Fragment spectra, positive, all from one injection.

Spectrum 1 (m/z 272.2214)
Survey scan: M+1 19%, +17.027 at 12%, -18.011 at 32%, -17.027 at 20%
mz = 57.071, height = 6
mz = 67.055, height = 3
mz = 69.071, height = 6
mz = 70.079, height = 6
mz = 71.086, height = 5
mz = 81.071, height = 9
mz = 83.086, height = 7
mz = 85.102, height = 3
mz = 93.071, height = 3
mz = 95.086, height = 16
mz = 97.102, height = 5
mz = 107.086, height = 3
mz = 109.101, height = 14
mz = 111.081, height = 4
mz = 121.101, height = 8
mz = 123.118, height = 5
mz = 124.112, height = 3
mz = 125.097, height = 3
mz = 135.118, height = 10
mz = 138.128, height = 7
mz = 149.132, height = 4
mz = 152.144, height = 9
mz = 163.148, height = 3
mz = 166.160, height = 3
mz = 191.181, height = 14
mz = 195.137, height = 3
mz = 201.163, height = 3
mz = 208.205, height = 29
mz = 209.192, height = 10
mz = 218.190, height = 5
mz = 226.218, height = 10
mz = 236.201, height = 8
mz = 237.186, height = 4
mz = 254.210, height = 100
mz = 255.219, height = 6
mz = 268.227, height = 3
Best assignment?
The ion is C15H30NO3+. It comes off at 869 s. Energy setting: 30.

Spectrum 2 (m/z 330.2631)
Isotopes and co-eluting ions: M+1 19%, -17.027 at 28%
mz = 57.071, height = 8, id = C4H9+
mz = 67.055, height = 5, id = C5H7+
mz = 69.071, height = 6, id = C5H9+
mz = 71.050, height = 5, id = C4H7O+
mz = 81.071, height = 10, id = C6H9+
mz = 83.086, height = 8, id = C6H11+
mz = 85.065, height = 11, id = C5H9O+
mz = 88.076, height = 5
mz = 95.086, height = 18, id = C7H11+
mz = 97.102, height = 8, id = C7H13+
mz = 98.984, height = 100
mz = 101.060, height = 5, id = C5H9O2+
mz = 107.086, height = 5, id = C8H11+
mz = 109.101, height = 15, id = C8H13+
mz = 111.081, height = 5, id = C7H11O+
mz = 119.086, height = 4, id = C9H11+
mz = 121.102, height = 18, id = C9H13+
mz = 123.118, height = 8, id = C9H15+
mz = 125.096, height = 16, id = C8H13O+
mz = 133.101, height = 5, id = C10H13+ (C8H23NO4 lost)
mz = 135.117, height = 24, id = C10H15+ (C8H21NO4 lost)
mz = 137.133, height = 8, id = C10H17+ (C8H19NO4 lost)
mz = 139.111, height = 5
mz = 149.134, height = 21, id = C11H17+ (C7H19NO4 lost)
mz = 151.149, height = 7, id = C11H19+ (C7H17NO4 lost)
mz = 167.144, height = 5, id = C11H19O+ (C7H17NO3 lost)
mz = 171.103, height = 6, id = C9H15O3+ (C9H21NO lost)
mz = 174.993, height = 6
mz = 175.149, height = 7, id = C13H19+ (C5H17NO4 lost)
mz = 176.988, height = 7
mz = 189.112, height = 11, id = C9H17O4+ (C9H19N lost)
mz = 193.159, height = 5
mz = 231.211, height = 38, id = C17H27+ (CH9NO4 lost)
mz = 249.222, height = 10, id = C17H29O+ (CH7NO3 lost)
mz = 259.207, height = 5, id = C18H27O+ (H9NO3 lost)
mz = 277.217, height = 27, id = C18H29O2+ (2 H2O + NH3 lost)
Best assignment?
Likely formula C18H32O4 ([M+NH4]+, ion C18H36NO4+). Estimated probability 0.93. It comes off at 869 s. Energy setting: 30.

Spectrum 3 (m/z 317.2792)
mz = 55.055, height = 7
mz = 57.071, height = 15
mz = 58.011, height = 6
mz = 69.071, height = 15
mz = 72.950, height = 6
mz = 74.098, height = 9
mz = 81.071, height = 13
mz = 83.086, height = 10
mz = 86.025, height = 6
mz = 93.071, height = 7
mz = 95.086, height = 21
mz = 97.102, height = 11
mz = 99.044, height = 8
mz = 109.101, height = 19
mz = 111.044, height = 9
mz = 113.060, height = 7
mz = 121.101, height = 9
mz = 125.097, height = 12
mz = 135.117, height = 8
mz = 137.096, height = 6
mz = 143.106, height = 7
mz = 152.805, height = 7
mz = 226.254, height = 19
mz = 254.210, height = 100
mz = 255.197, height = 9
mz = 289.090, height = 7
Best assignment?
Small ions: 113.060 C6H9O2+, 111.044 C6H7O2+, 109.101 C8H13+, 99.044 C5H7O2+, 97.102 C7H13+, 95.086 C7H11+, 93.071 C7H9+, 83.086 C6H11+, 81.071 C6H9+, 69.071 C5H9+. Formula: undetermined. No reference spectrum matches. It comes off at 869 s. Energy setting: 30.

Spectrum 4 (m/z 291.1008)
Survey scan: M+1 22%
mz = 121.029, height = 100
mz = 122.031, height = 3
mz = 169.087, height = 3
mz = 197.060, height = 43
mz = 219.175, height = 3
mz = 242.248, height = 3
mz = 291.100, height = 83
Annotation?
Tentative formulas, best first: C11H19N2O5S+, score 0.43. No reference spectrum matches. It comes off at 870 s. Energy setting: 30.

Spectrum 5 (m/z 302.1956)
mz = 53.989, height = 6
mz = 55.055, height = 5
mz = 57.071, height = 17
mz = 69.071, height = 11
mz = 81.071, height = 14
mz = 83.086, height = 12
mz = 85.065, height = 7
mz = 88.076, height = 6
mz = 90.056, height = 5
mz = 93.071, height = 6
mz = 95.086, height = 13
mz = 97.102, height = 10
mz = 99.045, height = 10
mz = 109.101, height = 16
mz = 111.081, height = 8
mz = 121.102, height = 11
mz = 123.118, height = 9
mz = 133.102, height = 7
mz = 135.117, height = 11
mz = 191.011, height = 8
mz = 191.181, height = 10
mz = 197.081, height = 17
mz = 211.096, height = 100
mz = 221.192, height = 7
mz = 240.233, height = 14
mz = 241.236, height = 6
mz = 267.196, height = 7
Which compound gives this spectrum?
Likely formula C15H24O5 ([M+NH4]+, ion C15H28NO5+). Much of the strong signal is not assigned to this ion. It comes off at 870 s. Energy setting: 30.

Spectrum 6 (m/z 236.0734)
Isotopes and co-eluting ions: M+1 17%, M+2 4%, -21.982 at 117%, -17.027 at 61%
mz = 57.071, height = 27, id = C4H9+ (C8H5NO2S lost)
mz = 57.913, height = 4
mz = 59.050, height = 8, id = C3H7O+ (C9H7NOS lost)
mz = 81.071, height = 11, id = C6H9+ (C6H5NO2S lost)
mz = 86.097, height = 34
mz = 93.071, height = 7, id = C7H9+ (C5H5NO2S lost)
mz = 95.086, height = 18, id = C7H11+ (C5H3NO2S lost)
mz = 97.065, height = 7, id = C6H9O+ (C6H5NOS lost)
mz = 101.060, height = 5, id = C5H9O2+ (C7H5NS lost)
mz = 106.881, height = 4
mz = 107.086, height = 4, id = C8H11+ (C4H3NO2S lost)
mz = 109.101, height = 6
mz = 111.081, height = 5, id = C7H11O+ (C5H3NOS lost)
mz = 121.101, height = 5, id = C9H13+ (C3HNO2S lost)
mz = 123.080, height = 7, id = C8H11O+ (C4H3NOS lost)
mz = 130.943, height = 8
mz = 132.007, height = 4
mz = 135.117, height = 9
mz = 137.096, height = 9, id = C9H13O+ (C3HNOS lost)
mz = 141.001, height = 24, id = C6H5O2S+ (C6H9N lost)
mz = 148.868, height = 4
mz = 155.108, height = 5
mz = 159.066, height = 9
mz = 161.133, height = 9
mz = 165.091, height = 6, id = C10H13O2+ (C2HNS lost)
mz = 172.993, height = 4
mz = 175.112, height = 18
mz = 179.106, height = 38
mz = 183.100, height = 5
mz = 190.122, height = 6
mz = 191.143, height = 11
mz = 209.117, height = 17
mz = 217.194, height = 7
mz = 219.049, height = 100, id = C12H11O2S+ (NH3 lost)
mz = 219.175, height = 6
mz = 220.051, height = 8
Which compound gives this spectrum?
[M+NH4]+ of C12H10O2S; best candidate, uncertain: Diphenylsulfone, O=S(=O)(c1ccccc1)c1ccccc1. Estimated probability 0.52. It comes off at 870 s. Energy setting: 30.
Possible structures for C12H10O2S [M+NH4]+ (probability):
Diphenylsulfone, O=S(=O)(c1ccccc1)c1ccccc1: 52%
other: 48%

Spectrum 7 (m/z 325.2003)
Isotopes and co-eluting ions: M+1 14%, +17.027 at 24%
mz = 57.071, height = 6, id = C4H9+
mz = 115.039, height = 2
mz = 181.049, height = 5
mz = 209.117, height = 80
mz = 210.121, height = 6
mz = 223.076, height = 6
mz = 233.059, height = 2
mz = 237.113, height = 100, id = C13H17O4+ (C5H12O lost)
mz = 238.117, height = 7
mz = 251.129, height = 5, id = C14H19O4+ (C4H10O lost)
mz = 265.181, height = 4
mz = 269.137, height = 10
mz = 293.173, height = 4
What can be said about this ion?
Likely formula C18H28O5 ([M+H]+, ion C18H29O5+). A better scan would help confirm this. Estimated probability 0.71. It comes off at 871 s. Energy setting: 30.

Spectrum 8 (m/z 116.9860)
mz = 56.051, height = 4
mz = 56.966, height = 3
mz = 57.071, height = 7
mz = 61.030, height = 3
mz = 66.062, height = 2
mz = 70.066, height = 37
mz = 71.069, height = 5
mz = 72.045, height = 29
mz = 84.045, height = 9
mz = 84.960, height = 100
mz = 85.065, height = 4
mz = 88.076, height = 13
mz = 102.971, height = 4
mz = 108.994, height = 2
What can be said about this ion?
Mass differences fit CH4O to 84.960. Formula: undetermined. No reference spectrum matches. It comes off at 871 s. Energy setting: 30.

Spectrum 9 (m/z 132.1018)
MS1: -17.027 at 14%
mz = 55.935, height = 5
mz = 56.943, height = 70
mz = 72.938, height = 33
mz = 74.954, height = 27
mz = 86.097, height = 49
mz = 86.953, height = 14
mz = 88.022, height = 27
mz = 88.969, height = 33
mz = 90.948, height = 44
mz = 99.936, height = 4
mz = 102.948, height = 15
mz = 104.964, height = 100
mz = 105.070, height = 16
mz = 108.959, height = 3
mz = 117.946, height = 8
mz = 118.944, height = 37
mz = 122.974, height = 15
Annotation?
The ion is C6H14NO2+. Much of the strong signal is not assigned to this ion. It comes off at 871 s. Energy setting: 30.

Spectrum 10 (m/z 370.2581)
mz = 54.084, height = 9
mz = 57.071, height = 29, id = C4H9+
mz = 61.011, height = 10
mz = 70.026, height = 43
mz = 71.086, height = 36, id = C5H11+
mz = 73.047, height = 17
mz = 74.031, height = 8
mz = 75.027, height = 8
mz = 83.086, height = 10, id = C6H11+
mz = 85.102, height = 20, id = C6H13+
mz = 91.058, height = 14
mz = 95.086, height = 16, id = C7H11+
mz = 97.065, height = 9, id = C6H9O+
mz = 107.086, height = 11, id = C8H11+
mz = 111.044, height = 10, id = C6H7O2+
mz = 117.074, height = 10
mz = 119.086, height = 9, id = C9H11+
mz = 123.082, height = 29, id = C8H11O+
mz = 129.055, height = 24, id = C6H9O3+
mz = 133.102, height = 10, id = C10H13+
mz = 135.117, height = 9, id = C10H15+
mz = 137.096, height = 12, id = C9H13O+
mz = 139.111, height = 10
mz = 141.091, height = 12, id = C8H13O2+
mz = 149.097, height = 13, id = C10H13O+
mz = 151.077, height = 9, id = C9H11O2+
mz = 179.106, height = 11
mz = 209.117, height = 24, id = C12H17O3+ (C8H19NO2 lost)
mz = 237.114, height = 100
mz = 257.177, height = 9, id = C14H25O4+ (C6H11NO lost)
mz = 269.137, height = 26
mz = 285.008, height = 11
mz = 293.174, height = 11
Annotation?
Best ion formula, uncertain: C20H36NO5+. Estimated probability 0.63. It comes off at 872 s. Energy setting: 30.

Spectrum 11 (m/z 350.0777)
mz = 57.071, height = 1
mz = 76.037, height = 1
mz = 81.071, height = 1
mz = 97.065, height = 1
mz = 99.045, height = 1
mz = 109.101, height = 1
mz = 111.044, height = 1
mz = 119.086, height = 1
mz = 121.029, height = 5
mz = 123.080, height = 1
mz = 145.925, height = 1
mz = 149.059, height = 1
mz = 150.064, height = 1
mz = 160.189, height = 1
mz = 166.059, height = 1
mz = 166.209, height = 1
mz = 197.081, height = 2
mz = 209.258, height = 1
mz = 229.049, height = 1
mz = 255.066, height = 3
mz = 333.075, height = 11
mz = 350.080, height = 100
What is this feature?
Small ions: 119.086 C9H11+, 111.044 C6H7O2+, 109.101 C8H13+, 97.065 C6H9O+, 81.071 C6H9+. Formula: undetermined. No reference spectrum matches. It comes off at 873 s. Energy setting: 30.

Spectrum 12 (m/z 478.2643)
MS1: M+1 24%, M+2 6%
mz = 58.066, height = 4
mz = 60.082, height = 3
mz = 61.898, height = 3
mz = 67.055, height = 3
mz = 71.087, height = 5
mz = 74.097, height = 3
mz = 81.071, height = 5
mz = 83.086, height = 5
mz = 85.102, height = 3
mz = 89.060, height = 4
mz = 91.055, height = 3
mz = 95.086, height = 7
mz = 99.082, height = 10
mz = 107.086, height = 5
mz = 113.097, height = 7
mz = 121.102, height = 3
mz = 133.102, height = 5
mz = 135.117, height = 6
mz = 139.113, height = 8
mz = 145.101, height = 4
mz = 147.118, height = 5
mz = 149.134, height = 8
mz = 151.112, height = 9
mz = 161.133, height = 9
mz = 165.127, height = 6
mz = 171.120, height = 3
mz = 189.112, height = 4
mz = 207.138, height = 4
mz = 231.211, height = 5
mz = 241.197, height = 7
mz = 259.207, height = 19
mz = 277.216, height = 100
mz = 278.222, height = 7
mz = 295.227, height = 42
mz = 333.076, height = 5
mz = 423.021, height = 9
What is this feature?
Tentative formulas, best first: C22H40NO10+, score 0.77. The first would be C22H36O10 as [M+NH4]+. Under C22H40NO10+: assigned ions: 295.227 C18H31O3+, 277.216 C18H29O2+, 259.207 C18H27O+, 241.197 C18H25+, 231.211 C17H27+, 161.133 C12H17+, 151.112 C10H15O+, 149.134 C11H17+, 147.118 C11H15+, 139.113 C9H15O+, 135.117 C10H15+, 133.102 C10H13+, 113.097 C7H13O+, 107.086 C8H11+, 99.082 C6H11O+, 95.086 C7H11+, 83.086 C6H11+, 81.071 C6H9+, 71.087 C5H11+. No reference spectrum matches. It comes off at 874 s. Energy setting: 30.

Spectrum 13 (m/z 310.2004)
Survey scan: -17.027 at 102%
mz = 55.037, height = 11
mz = 57.071, height = 63, id = C4H9+
mz = 69.071, height = 39, id = C5H9+
mz = 71.086, height = 14, id = C5H11+
mz = 81.071, height = 13, id = C6H9+
mz = 83.086, height = 13, id = C6H11+
mz = 95.086, height = 30, id = C7H11+
mz = 97.065, height = 67, id = C6H9O+
mz = 99.082, height = 17, id = C6H11O+
mz = 107.086, height = 24, id = C8H11+
mz = 109.101, height = 35, id = C8H13+
mz = 121.101, height = 14, id = C9H13+ (C8H15NO4 lost)
mz = 123.082, height = 28, id = C8H11O+ (C9H17NO3 lost)
mz = 125.097, height = 18, id = C8H13O+ (C9H15NO3 lost)
mz = 149.096, height = 18
mz = 153.054, height = 19, id = C8H9O3+ (C9H19NO lost)
mz = 159.116, height = 11
mz = 163.113, height = 13, id = C11H15O+ (C6H13NO3 lost)
mz = 179.108, height = 14, id = C11H15O2+ (C6H13NO2 lost)
mz = 181.087, height = 23, id = C10H13O3+ (C7H15NO lost)
mz = 191.106, height = 15
mz = 193.195, height = 19, id = C14H25+ (C3H3NO4 lost)
mz = 207.101, height = 11
mz = 209.118, height = 89, id = C12H17O3+ (C5H11NO lost)
mz = 223.986, height = 12
mz = 225.112, height = 12, id = C12H17O4+ (C5H11N lost)
mz = 236.878, height = 15
mz = 237.113, height = 77, id = C13H17O4+ (C4H11N lost)
mz = 246.862, height = 12
mz = 247.171, height = 37, id = C16H23O2+ (CH5NO2 lost)
mz = 249.185, height = 18
mz = 264.875, height = 29
mz = 265.181, height = 100, id = C16H25O3+ (CH3NO lost)
mz = 282.884, height = 15
mz = 293.212, height = 14
mz = 300.345, height = 13
What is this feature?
Likely formula C17H24O4 ([M+NH4]+, ion C17H28NO4+). Estimated probability 0.89. It comes off at 874 s. Energy setting: 30.

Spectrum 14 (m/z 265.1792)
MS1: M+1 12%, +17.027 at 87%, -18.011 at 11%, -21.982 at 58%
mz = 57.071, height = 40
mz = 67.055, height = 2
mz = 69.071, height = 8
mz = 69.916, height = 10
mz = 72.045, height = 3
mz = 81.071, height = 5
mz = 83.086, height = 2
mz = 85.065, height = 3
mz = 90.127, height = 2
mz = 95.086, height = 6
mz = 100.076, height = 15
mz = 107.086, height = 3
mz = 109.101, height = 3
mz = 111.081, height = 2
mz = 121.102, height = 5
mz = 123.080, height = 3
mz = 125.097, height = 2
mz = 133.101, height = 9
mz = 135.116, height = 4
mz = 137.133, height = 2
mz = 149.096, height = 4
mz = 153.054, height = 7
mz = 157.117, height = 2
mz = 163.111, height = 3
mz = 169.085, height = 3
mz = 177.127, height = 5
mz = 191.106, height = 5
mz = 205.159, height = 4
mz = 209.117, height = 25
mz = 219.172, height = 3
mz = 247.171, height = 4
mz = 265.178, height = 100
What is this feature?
Mass differences fit H2O to 247.171, C4H8 to 209.117. Small ions: 137.133 C10H17+, 125.097 C8H13O+, 111.081 C7H11O+, 109.101 C8H13+, 107.086 C8H11+, 100.076 C5H10NO+, 95.086 C7H11+, 85.065 C5H9O+, 83.086 C6H11+, 81.071 C6H9+, 72.045 C3H6NO+, 69.071 C5H9+. Formula: undetermined. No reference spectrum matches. It comes off at 876 s. Energy setting: 30.

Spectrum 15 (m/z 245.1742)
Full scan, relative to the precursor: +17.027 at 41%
mz = 57.071, height = 13, id = C4H9+ (C9H16O4 lost)
mz = 67.055, height = 11, id = C5H7+ (C8H18O4 lost)
mz = 69.071, height = 17, id = C5H9+ (C8H16O4 lost)
mz = 71.050, height = 5
mz = 74.097, height = 12
mz = 81.071, height = 24, id = C6H9+ (C7H16O4 lost)
mz = 83.086, height = 22, id = C6H11+ (C7H14O4 lost)
mz = 85.065, height = 6, id = C5H9O+ (C8H16O3 lost)
mz = 93.071, height = 11, id = C7H9+ (C6H16O4 lost)
mz = 95.086, height = 30, id = C7H11+ (C6H14O4 lost)
mz = 97.065, height = 13, id = C6H9O+ (C7H16O3 lost)
mz = 99.082, height = 6, id = C6H11O+ (C7H14O3 lost)
mz = 107.086, height = 16, id = C8H11+ (C5H14O4 lost)
mz = 109.101, height = 12, id = C8H13+ (C5H12O4 lost)
mz = 111.081, height = 13, id = C7H11O+ (C6H14O3 lost)
mz = 121.102, height = 10, id = C9H13+ (C4H12O4 lost)
mz = 123.118, height = 6, id = C9H15+ (C4H10O4 lost)
mz = 125.097, height = 7, id = C8H13O+ (C5H12O3 lost)
mz = 135.118, height = 18, id = C10H15+ (C3H10O4 lost)
mz = 149.133, height = 62, id = C11H17+ (C2H8O4 lost)
mz = 153.128, height = 13, id = C10H17O+ (C3H8O3 lost)
mz = 159.117, height = 15, id = C12H15+ (CH10O4 lost)
mz = 163.148, height = 17, id = C12H19+ (CH6O4 lost)
mz = 164.153, height = 5
mz = 167.143, height = 42, id = C11H19O+ (C2H6O3 lost)
mz = 177.127, height = 10
mz = 180.174, height = 44
mz = 181.161, height = 12
mz = 183.175, height = 5, id = C12H23O+ (CH2O3 lost)
mz = 195.137, height = 7
mz = 198.187, height = 10
mz = 208.171, height = 11
mz = 226.179, height = 100
mz = 227.183, height = 27
mz = 231.161, height = 5
mz = 245.175, height = 14, id = precursor
Which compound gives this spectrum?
Likely formula C13H24O4 ([M+H]+, ion C13H25O4+). Estimated probability 0.95. It comes off at 877 s. Energy setting: 30.
Possible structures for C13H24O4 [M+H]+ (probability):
Brassylic acid, O=C(O)CCCCCCCCCCCC(=O)O: 12%
12-methoxy-12-oxododecanoic acid, COC(=O)CCCCCCCCCCC(=O)O: 3%
other: 85%

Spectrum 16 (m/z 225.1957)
mz = 55.055, height = 3, id = C4H7+ (C9H18N2O lost)
mz = 57.071, height = 6, id = C4H9+ (C9H16N2O lost)
mz = 61.041, height = 3
mz = 67.055, height = 3, id = C5H7+ (C8H18N2O lost)
mz = 69.071, height = 5, id = C5H9+ (C8H16N2O lost)
mz = 71.050, height = 5, id = C4H7O+ (C9H18N2 lost)
mz = 73.041, height = 16, id = C2H5N2O+ (C11H20 lost)
mz = 81.071, height = 9, id = C6H9+ (C7H16N2O lost)
mz = 83.086, height = 7, id = C6H11+ (C7H14N2O lost)
mz = 84.082, height = 2, id = C5H10N+ (C8H15NO lost)
mz = 93.071, height = 3, id = C7H9+ (C6H16N2O lost)
mz = 95.086, height = 19, id = C7H11+ (C6H14N2O lost)
mz = 97.102, height = 4, id = C7H13+ (C6H12N2O lost)
mz = 100.113, height = 3, id = C6H14N+ (C7H11NO lost)
mz = 105.035, height = 2, id = C7H5O+ (C6H20N2 lost)
mz = 107.086, height = 4, id = C8H11+ (C5H14N2O lost)
mz = 109.101, height = 22, id = C8H13+ (C5H12N2O lost)
mz = 112.113, height = 2, id = C7H14N+ (C6H11NO lost)
mz = 113.072, height = 5, id = C5H9N2O+ (C8H16 lost)
mz = 121.101, height = 3, id = C9H13+ (C4H12N2O lost)
mz = 123.118, height = 9, id = C9H15+ (C4H10N2O lost)
mz = 126.129, height = 2, id = C8H16N+ (C5H9NO lost)
mz = 127.087, height = 3, id = C6H11N2O+ (C7H14 lost)
mz = 133.101, height = 2, id = C10H13+ (C3H12N2O lost)
mz = 137.096, height = 2, id = C9H13O+ (C4H12N2 lost)
mz = 141.102, height = 4, id = C7H13N2O+ (C6H12 lost)
mz = 149.134, height = 3, id = C11H17+ (C2H8N2O lost)
mz = 155.119, height = 3, id = C8H15N2O+ (C5H10 lost)
mz = 163.148, height = 6, id = C12H19+ (CH6N2O lost)
mz = 165.165, height = 17, id = C12H21+ (CH4N2O lost)
mz = 180.174, height = 11
mz = 181.158, height = 3
mz = 182.192, height = 27, id = C12H24N+ (HNCO lost)
mz = 197.096, height = 2
mz = 207.175, height = 3
mz = 225.196, height = 100, id = precursor
What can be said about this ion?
Best ion formula, uncertain: C13H25N2O+. The call may need more than this one scan. Estimated probability 0.83. It comes off at 878 s. Energy setting: 30.

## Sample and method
Species: Homo sapiens
Acquired on: Agilent 6545 QTOF
Material: breast cancer cells
Strain: MDA-MB-231
Extract: 80% methanol
Genotype: KDM2B knockdown (shKDM2B)
Sample: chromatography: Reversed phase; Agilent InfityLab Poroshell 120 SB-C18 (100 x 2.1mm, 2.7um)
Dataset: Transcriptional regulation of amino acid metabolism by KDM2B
